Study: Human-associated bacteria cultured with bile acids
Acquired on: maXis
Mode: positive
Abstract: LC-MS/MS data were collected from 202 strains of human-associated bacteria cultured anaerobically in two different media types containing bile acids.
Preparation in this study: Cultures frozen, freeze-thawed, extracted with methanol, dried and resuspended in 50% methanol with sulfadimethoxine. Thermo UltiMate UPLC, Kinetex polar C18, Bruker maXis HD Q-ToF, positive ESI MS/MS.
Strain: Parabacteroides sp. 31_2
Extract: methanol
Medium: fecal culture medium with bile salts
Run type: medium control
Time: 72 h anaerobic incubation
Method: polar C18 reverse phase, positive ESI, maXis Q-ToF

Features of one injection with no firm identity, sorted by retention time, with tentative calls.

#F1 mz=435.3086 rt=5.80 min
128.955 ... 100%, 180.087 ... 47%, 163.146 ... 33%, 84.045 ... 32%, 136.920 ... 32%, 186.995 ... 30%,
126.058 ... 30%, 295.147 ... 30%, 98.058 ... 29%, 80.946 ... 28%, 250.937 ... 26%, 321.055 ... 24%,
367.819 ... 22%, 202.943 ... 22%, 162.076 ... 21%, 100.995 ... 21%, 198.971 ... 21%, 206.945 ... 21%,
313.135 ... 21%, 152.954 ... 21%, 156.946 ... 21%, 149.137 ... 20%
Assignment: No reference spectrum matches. No formula scored well. Fragments with one fitting formula: 84.045 C4H6NO+.

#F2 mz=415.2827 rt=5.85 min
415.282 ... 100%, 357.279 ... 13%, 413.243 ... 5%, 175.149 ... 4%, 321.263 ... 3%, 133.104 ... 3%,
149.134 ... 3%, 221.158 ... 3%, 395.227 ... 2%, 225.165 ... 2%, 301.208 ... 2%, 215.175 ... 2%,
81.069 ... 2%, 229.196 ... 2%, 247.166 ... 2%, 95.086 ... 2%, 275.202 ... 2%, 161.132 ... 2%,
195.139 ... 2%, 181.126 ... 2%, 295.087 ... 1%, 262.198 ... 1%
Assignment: Tentatively Deoxycholic acid, CC(CCC(=O)O)C1CCC2C3CCC4CC(O)CCC4(C)C3CC(O)C12C or a related isomer (C24H40O4, [M+Na]+).

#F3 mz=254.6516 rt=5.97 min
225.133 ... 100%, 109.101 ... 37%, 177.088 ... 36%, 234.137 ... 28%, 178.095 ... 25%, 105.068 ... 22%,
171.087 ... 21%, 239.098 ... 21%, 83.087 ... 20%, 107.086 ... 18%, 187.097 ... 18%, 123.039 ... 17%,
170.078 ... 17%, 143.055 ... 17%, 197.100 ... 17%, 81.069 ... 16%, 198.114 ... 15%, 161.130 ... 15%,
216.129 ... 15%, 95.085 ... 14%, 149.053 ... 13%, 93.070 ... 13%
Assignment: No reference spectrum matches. No formula scored well.

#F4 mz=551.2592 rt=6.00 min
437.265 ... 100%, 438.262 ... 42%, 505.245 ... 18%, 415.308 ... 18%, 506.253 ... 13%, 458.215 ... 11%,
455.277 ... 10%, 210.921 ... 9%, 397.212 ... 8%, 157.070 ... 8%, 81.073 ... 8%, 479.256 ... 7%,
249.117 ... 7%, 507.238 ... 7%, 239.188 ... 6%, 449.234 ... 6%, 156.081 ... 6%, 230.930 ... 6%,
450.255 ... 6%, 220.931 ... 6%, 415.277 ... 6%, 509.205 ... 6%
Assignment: Tentative composition C30H40NaO8+. This scan alone may not settle the call. Estimated probability 0.75.
Peak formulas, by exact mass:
- 449.234: C28H33O5+ loss of C2H7NaO3
- 438.262: C24H38O7+•
- 437.265: C26H38NaO4+ loss of C4H2O4
- 397.212: C26H30NaO2+ loss of C4H10O6

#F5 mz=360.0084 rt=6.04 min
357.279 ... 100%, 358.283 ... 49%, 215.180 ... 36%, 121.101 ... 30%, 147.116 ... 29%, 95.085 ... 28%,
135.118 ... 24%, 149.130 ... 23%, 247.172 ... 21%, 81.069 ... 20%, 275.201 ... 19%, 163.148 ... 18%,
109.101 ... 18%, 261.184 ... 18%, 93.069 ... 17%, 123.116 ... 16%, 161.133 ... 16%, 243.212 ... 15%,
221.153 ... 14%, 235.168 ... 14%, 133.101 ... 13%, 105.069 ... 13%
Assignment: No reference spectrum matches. No formula scored well. Fragments with one fitting formula: 147.116 C11H15+, 133.101 C10H13+, 123.116 C9H15+, 121.101 C9H13+, 109.101 C8H13+, 105.069 C8H9+, 95.085 C7H11+, 93.069 C7H9+.

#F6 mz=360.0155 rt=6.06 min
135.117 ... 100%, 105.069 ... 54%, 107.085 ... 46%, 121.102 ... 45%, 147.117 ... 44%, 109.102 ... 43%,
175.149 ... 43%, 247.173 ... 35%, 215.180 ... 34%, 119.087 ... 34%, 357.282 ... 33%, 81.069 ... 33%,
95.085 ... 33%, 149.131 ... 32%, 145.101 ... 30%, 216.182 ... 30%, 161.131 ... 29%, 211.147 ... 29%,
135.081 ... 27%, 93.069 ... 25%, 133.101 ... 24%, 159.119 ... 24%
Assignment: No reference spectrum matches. No formula scored well. Fragments with one fitting formula: 147.117 C11H15+, 145.101 C11H13+, 135.117 C10H15+, 135.081 C9H11O+, 133.101 C10H13+, 109.102 C8H13+, 107.085 C8H11+, 95.085 C7H11+, 81.069 C6H9+.

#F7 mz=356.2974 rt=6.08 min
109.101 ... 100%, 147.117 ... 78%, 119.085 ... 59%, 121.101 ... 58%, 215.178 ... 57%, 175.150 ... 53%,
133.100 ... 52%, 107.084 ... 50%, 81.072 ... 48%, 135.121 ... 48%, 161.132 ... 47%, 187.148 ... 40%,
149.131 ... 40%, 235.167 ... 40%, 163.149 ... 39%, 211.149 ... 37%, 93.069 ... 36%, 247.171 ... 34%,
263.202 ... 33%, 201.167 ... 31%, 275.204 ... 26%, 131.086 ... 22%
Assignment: Tentative composition C24H38NO+. This scan alone may not settle the call.

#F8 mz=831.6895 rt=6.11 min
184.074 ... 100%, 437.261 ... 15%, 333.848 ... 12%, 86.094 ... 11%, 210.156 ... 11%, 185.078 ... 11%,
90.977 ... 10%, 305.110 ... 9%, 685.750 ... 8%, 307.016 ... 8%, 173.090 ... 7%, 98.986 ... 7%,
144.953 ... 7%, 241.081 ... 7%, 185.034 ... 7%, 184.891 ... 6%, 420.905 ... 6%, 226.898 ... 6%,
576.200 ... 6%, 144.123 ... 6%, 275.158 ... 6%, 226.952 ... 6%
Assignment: Tentative composition C47H96N2O7P+. This scan alone may not settle the call. Estimated probability 0.72.
Peak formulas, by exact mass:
- 184.074: C5H15NO4P+

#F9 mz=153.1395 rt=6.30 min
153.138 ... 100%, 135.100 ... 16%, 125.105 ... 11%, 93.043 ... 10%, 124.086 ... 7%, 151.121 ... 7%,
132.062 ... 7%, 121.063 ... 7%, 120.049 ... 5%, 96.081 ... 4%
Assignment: Ion formula C9H17N2+; adduct and structure open. This scan alone may not settle the call.

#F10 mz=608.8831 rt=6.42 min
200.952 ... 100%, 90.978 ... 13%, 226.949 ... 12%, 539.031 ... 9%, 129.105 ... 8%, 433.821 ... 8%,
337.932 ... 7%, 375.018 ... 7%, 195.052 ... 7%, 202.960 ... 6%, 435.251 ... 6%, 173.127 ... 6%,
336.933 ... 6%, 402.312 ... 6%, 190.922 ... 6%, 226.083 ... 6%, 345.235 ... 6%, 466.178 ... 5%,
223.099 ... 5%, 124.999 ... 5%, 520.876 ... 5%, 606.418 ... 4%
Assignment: Reads as inorganic or metal-containing ion. This scan alone may not settle the call. Estimated probability 0.78.

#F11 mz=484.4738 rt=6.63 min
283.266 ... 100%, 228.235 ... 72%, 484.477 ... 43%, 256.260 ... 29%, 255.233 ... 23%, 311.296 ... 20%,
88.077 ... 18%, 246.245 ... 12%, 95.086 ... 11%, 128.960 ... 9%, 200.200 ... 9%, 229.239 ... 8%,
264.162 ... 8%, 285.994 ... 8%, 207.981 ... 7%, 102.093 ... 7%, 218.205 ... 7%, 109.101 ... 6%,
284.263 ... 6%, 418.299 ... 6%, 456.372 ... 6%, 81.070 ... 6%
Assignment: Ion formula C30H62NO3+; adduct and structure open. This scan alone may not settle the call. Much of the strong signal is not assigned to this ion.

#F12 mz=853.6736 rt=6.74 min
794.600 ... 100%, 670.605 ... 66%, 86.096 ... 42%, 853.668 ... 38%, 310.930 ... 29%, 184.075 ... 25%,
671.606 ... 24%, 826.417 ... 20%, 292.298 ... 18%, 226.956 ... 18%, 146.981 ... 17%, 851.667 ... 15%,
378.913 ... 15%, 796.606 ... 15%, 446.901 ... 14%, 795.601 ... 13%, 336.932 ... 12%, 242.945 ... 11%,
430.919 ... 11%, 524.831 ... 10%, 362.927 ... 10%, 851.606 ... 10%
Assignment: Likely the lipid SM 42:1;O3 (C47H95N2O7P, [M+Na]+). This scan alone may not settle the call. Estimated probability 0.71.
Peak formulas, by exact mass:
- 853.668: C47H95N2NaO7P+ precursor
- 794.600: C44H86NNaO7P+ loss of C3H9N
- 292.298: C18H39NNa+
- 184.075: C12H10NO+
- 146.981: C2H5NaO4P+
- 86.096: C5H12N+

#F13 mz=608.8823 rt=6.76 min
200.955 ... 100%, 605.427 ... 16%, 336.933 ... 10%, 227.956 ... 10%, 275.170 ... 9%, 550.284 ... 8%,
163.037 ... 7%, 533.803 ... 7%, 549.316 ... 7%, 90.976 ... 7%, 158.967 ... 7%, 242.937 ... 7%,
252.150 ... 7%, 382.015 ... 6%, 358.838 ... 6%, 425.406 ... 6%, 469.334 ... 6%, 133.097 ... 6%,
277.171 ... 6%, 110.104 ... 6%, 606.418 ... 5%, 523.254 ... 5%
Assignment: Reads as inorganic or metal-containing ion. This scan alone may not settle the call. Estimated probability 0.78.

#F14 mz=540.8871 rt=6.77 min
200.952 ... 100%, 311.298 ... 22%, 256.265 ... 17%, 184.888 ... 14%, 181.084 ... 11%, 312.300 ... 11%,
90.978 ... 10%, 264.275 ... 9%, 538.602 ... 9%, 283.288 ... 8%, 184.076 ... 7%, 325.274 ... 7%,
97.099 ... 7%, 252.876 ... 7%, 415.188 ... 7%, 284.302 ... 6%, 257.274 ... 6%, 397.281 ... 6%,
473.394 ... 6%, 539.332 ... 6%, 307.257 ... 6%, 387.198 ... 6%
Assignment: Reads as inorganic or metal-containing ion. This scan alone may not settle the call. Estimated probability 0.57.

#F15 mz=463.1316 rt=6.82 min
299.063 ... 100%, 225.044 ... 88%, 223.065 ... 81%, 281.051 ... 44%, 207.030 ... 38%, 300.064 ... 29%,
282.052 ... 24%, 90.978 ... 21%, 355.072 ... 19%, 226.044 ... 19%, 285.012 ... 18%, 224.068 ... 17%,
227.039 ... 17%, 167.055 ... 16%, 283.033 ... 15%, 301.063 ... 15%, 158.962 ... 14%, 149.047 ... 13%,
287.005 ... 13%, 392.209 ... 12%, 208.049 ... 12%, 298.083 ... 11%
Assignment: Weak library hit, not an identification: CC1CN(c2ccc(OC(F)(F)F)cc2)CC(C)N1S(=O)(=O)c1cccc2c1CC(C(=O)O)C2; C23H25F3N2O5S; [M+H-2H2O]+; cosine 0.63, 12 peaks. No formula scored well.

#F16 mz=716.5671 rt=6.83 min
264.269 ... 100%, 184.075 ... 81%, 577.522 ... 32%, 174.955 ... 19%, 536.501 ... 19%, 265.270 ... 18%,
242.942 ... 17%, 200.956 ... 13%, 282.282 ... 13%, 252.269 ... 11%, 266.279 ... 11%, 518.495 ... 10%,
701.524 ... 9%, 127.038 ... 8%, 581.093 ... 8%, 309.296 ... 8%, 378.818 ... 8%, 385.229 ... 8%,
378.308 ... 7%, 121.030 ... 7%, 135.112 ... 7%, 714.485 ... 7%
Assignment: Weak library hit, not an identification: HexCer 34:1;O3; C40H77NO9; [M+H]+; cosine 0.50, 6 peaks. No formula scored well. Losses from the precursor: C6H12O6 to 536.501. Fragments with one fitting formula: 135.112 C5H15N2O2+.

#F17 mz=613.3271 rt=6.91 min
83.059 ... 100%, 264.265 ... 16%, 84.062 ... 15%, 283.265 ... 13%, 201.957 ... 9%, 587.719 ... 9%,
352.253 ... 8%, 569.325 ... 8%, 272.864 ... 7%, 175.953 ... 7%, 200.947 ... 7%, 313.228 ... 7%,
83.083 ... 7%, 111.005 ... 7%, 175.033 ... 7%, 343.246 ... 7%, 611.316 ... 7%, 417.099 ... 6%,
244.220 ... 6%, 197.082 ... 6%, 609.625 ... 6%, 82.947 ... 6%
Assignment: Tentative composition C34H37N12+. This scan alone may not settle the call.

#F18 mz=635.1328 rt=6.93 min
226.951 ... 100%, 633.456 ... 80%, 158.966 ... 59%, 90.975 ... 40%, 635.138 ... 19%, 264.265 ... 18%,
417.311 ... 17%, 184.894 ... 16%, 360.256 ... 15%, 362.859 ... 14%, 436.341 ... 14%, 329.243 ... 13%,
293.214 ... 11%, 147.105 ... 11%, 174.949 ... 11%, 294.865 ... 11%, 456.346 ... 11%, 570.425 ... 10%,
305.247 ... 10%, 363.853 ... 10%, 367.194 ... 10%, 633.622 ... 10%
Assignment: Reads as inorganic or metal-containing ion. This scan alone may not settle the call. Estimated probability 0.52.

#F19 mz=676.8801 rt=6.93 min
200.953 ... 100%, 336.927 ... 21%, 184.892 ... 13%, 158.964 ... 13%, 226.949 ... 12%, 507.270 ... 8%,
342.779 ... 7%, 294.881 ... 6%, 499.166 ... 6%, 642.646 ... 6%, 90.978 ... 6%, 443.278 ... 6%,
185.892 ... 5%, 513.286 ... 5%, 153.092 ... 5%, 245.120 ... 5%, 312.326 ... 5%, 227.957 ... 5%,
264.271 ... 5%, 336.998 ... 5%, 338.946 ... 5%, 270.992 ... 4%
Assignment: Reads as inorganic or metal-containing ion. Estimated probability 0.65.

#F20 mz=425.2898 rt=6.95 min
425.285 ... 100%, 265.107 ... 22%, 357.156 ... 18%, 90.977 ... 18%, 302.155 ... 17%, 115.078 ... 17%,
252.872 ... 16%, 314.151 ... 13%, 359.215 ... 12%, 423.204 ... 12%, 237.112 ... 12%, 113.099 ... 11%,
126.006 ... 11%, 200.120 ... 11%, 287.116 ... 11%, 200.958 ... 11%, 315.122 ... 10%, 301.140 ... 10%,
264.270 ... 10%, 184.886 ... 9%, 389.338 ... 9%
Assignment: Tentative composition C22H42NaO6+. This scan alone may not settle the call. Much of the strong signal is not assigned to this ion.

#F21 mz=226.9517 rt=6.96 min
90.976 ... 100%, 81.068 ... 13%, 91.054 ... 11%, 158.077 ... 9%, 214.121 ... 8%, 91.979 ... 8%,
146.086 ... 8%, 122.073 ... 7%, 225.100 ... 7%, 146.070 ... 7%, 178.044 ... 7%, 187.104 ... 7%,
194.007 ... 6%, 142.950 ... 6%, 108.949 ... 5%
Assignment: Probably not a sample metabolite as such: salt cluster ion, C3H3O6Na4+. This scan alone may not settle the call. Estimated probability 0.95.

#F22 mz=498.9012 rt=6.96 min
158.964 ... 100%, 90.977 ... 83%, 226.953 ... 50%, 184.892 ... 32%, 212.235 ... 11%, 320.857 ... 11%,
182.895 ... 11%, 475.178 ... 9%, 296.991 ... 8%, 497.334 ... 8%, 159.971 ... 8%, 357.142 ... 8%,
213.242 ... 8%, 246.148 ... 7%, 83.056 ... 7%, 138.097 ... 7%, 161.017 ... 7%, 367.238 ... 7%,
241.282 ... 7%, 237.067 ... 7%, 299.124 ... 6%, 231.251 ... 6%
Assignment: Reads as inorganic or metal-containing ion. This scan alone may not settle the call. Estimated probability 0.75.
